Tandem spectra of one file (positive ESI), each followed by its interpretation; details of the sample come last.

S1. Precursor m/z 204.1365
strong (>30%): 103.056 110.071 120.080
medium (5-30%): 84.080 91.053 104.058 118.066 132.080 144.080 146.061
Low-mass fragments fit 144.080 C10H10N+, 132.080 C9H10N+, 120.080 C8H10N+, 84.080 C5H10N+. Possible markers: 120.080 (phenylalanine immonium), 84.080 (lysine or pipecolate immonium). RT 166 s.

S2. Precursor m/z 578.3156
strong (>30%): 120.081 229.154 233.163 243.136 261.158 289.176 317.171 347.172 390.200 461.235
Unknown. RT 222 s.

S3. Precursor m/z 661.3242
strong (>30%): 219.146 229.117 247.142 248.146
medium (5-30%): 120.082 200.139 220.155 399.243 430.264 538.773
Not annotated. RT 221 s.

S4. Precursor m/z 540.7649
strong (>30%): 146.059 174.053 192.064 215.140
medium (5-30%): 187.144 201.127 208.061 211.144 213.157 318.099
No confident match or formula. RT 237 s.

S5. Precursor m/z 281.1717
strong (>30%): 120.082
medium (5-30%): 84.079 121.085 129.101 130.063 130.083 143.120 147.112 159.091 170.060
Low-mass fragments fit 147.112 C6H15N2O2+. RT 205 s.

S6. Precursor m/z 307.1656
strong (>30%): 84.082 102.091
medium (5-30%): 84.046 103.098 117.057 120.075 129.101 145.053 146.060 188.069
Low-mass fragments fit 103.098 C3H11N4+, 102.091 C5H12NO+. RT 166 s.

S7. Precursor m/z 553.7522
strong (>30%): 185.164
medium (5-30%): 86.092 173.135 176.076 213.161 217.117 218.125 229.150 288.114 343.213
Not annotated. RT 188 s.

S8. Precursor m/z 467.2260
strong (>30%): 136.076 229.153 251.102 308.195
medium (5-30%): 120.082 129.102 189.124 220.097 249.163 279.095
Low-mass fragments fit 136.076 C8H10NO+, 129.102 C6H13N2O+. Possible markers: 136.076 (tyrosine immonium). RT 204 s.

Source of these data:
Sample origin: Mus musculus
MS platform: maXis
Method: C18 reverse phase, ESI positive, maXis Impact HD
Material: colon
Treatment: gavage of Tyrosocholic acid
Extract: methanol-water (7:3)
Background: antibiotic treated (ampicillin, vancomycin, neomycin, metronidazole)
Health: healthy
Study: Antibiotic Mice All Tissue
